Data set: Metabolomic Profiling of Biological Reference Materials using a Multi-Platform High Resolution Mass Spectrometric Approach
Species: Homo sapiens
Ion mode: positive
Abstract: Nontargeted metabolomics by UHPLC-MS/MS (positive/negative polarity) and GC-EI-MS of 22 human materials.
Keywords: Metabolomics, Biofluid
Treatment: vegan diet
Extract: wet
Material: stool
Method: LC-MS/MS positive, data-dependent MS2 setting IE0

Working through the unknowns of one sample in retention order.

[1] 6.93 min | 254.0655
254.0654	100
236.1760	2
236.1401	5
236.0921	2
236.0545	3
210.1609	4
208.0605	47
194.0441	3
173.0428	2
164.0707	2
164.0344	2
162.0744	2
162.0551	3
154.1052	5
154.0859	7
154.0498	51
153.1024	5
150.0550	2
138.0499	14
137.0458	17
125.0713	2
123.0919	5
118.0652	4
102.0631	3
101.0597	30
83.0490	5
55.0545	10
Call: C11H12NO6+; most likely C11H11NO6 as [M+H]+. No structure assigned.
Peak formulas, by exact mass: 55.0545 C4H7+; 83.0490 C5H7O+; 101.0597 C5H9O2+; 118.0652 C8H8N+; 154.0498 C7H8NO3+; 154.0859 C8H12NO2+ (loss of C3O4); 162.0551 C9H8NO2+ (loss of C2H4O4); 194.0441 C9H8NO4+ (loss of C2H4O2); 208.0605 C10H10NO4+ (loss of CH2O2); 236.0545 C11H10NO5+ (loss of H2O); 254.0654 C11H12NO6+ precursor
Ranked candidates for C11H11NO6 [M+H]+: 14% 2-[bis(carboxymethyl)amino]benzoic acid, O=C(O)CN(CC(=O)O)c1ccccc1C(=O)O; 86% other

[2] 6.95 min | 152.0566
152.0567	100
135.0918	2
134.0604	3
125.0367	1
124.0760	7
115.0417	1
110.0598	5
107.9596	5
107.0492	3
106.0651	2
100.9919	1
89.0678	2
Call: The ion is C5H6N5O+. A better scan would help confirm this.

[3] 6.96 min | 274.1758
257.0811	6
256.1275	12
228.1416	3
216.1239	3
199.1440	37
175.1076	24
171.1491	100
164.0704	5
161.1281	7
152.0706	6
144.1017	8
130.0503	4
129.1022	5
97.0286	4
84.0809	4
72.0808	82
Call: Tentatively Val-Val-Gly, CC(C)C(N)C(=O)NC(C(=O)NCC(=O)O)C(C)C or a related isomer (C12H23N3O4, [M+H]+).
Peak formulas, by exact mass: 72.0808 C4H10N+; 97.0286 C5H5O2+; 129.1022 C6H13N2O+; 144.1017 C7H14NO2+; 161.1281 C7H17N2O2+; 164.0704 C9H10NO2+; 171.1491 C9H19N2O+; 175.1076 C7H15N2O3+ (loss of C5H9NO); 199.1440 C10H19N2O2+ (loss of C2H5NO2)
Ranked candidates for C12H23N3O4 [M+H]+: 55% Val-Val-Gly, CC(C)C(N)C(=O)NC(C(=O)NCC(=O)O)C(C)C; 45% other

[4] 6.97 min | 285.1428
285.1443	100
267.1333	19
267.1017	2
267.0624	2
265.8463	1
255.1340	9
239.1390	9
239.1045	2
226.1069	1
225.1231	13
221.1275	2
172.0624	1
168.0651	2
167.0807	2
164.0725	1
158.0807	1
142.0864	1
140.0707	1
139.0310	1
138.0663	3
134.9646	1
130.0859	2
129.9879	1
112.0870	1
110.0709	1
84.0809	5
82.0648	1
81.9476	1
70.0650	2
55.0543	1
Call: Mass differences fit H2O to 267.1333, CH2O2 + H2O to 221.1275. By mass alone: 158.0807 C7H12NO3+, 142.0864 C7H12NO2+, 140.0707 C7H10NO2+, 138.0663 C6H8N3O+, 130.0859 C6H12NO2+, 112.0870 C5H10N3+, 110.0709 C5H8N3+, 84.0809 C5H10N+, 82.0648 C5H8N+, 70.0650 C4H8N+.

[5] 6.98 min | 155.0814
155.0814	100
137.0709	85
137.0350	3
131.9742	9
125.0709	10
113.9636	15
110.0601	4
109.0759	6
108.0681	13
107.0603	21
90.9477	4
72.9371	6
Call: C7H11N2O2+; most likely C7H10N2O2 as [M+H]+. No structure assigned.
Peak formulas, by exact mass: 107.0603 C6H7N2+ (loss of CH4O2); 108.0681 C6H8N2+•; 109.0759 C6H9N2+ (loss of CH2O2); 110.0601 C6H8NO+ (loss of CH3NO); 125.0709 C6H9N2O+ (loss of CH2O); 137.0709 C7H9N2O+ (loss of H2O); 155.0814 C7H11N2O2+ precursor

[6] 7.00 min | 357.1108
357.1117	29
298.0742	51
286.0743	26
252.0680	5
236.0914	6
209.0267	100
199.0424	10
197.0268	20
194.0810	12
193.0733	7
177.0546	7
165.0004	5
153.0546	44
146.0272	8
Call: Likely calcium adduct ion: CaC9H25N4O6S+.

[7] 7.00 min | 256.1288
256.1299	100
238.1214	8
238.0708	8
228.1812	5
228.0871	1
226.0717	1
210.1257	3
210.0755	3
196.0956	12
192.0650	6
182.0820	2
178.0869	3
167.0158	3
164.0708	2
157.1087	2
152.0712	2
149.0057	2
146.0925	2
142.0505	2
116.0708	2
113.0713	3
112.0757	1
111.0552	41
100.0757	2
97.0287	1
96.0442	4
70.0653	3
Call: C11H18N3O4+; most likely C11H17N3O4 as [M+H]+. No structure assigned.
Peak formulas, by exact mass: 70.0653 C4H8N+; 96.0442 C5H6NO+; 111.0552 C5H7N2O+; 113.0713 C5H9N2O+; 116.0708 C5H10NO2+; 152.0712 C8H10NO2+; 164.0708 C9H10NO2+ (loss of C2H8N2O2); 178.0869 C10H12NO2+ (loss of CH6N2O2); 182.0820 C9H12NO3+ (loss of C2H6N2O); 192.0650 C10H10NO3+ (loss of CH8N2O); 210.0755 C10H12NO4+ (loss of CH6N2); 256.1299 C11H18N3O4+ precursor

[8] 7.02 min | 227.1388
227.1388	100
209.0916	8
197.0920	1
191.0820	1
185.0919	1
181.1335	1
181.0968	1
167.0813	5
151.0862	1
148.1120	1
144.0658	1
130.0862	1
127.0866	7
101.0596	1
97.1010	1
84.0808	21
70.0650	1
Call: C11H19N2O3+; most likely C11H18N2O3 as [M+H]+. No structure assigned. Class: Carboxylic acids and derivatives.
Peak formulas, by exact mass: 70.0650 C4H8N+; 84.0808 C5H10N+; 101.0596 C5H9O2+; 127.0866 C6H11N2O+; 167.0813 C8H11N2O2+ (loss of C3H8O); 181.0968 C9H13N2O2+ (loss of C2H6O); 181.1335 C10H17N2O+ (loss of CH2O2); 185.0919 C8H13N2O3+ (loss of C3H6); 197.0920 C9H13N2O3+ (loss of C2H6); 227.1388 C11H19N2O3+ precursor

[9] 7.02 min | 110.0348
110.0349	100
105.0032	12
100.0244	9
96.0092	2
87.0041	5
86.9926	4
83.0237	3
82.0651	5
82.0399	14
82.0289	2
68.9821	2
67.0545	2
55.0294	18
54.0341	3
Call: Best ion formula, uncertain: C4H4N3O+. A better scan would help confirm this.

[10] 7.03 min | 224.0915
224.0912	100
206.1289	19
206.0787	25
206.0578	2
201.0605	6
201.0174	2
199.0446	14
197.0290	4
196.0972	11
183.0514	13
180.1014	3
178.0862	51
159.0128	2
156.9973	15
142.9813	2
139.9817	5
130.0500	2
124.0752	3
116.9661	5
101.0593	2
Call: C11H14NO4+; most likely C11H13NO4 as [M+H]+. No structure assigned.

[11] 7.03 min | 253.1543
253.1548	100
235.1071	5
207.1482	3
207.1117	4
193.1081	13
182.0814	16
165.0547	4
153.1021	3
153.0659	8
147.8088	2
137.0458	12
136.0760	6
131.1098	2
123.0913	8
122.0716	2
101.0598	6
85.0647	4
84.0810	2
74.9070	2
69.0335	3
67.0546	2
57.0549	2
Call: The ion is C13H21N2O3+. A better scan would help confirm this.
Peak formulas, by exact mass: 67.0546 C5H7+; 69.0335 C4H5O+; 84.0810 C5H10N+; 85.0647 C5H9O+; 101.0598 C5H9O2+; 122.0716 C8H10O+•; 123.0913 C7H11N2+; 136.0760 C8H10NO+; 153.0659 C7H9N2O2+; 153.1021 C8H13N2O+; 165.0547 C9H9O3+ (loss of C4H12N2); 182.0814 C9H12NO3+ (loss of C4H9N); 207.1482 C12H19N2O+ (loss of CH2O2); 253.1548 C13H21N2O3+ precursor

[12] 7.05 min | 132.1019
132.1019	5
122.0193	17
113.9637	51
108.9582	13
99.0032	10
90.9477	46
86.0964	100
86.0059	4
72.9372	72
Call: Tentatively Leucine, CC(C)CC(N)C(=O)O or a related isomer (C6H13NO2, [M+H]+). Some main peaks are unassigned, so the spectrum may be mixed.

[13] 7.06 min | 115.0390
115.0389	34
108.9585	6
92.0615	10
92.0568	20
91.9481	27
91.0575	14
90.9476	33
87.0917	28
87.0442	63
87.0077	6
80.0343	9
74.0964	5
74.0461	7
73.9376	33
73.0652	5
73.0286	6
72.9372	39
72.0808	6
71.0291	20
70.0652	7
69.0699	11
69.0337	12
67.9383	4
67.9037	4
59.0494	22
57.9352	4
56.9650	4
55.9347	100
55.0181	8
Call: The ion is C5H7O3+. A better scan would help confirm this. Some main peaks are unassigned, so the spectrum may be mixed.

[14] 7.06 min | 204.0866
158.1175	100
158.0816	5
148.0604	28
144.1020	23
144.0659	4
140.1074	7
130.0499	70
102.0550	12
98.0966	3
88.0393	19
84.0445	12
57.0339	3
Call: The ion is C8H14NO5+. Class: Carboxylic acids and derivatives.
Peak formulas, by exact mass: 84.0445 C4H6NO+; 88.0393 C3H6NO2+; 102.0550 C4H8NO2+; 130.0499 C5H8NO3+ (loss of C3H6O2); 144.0659 C6H10NO3+ (loss of C2H4O2); 148.0604 C5H10NO4+ (loss of C3H4O); 158.0816 C7H12NO3+ (loss of CH2O2)

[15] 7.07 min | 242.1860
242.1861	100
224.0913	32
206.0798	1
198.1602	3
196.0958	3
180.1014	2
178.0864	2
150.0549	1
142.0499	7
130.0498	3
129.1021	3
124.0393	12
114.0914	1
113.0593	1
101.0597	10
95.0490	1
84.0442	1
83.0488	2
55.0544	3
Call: Best ion formula, uncertain: C12H24N3O2+. Another ion of the same compound would help confirm this.

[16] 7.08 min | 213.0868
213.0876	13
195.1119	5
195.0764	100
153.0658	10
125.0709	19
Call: Tentatively O=C(O)CC1NC(=O)C2CCCN2C1=O or a related isomer (C9H12N2O4, [M+H]+). Class: Carboxylic acids and derivatives.
Peak formulas, by exact mass: 125.0709 C6H9N2O+ (loss of C3H4O3); 153.0658 C7H9N2O2+ (loss of C2H4O2); 195.0764 C9H11N2O3+ (loss of H2O); 213.0876 C9H13N2O4+ precursor
Ranked candidates for C9H12N2O4 [M+H]+: 57% O=C(O)CC1NC(=O)C2CCCN2C1=O; 43% other
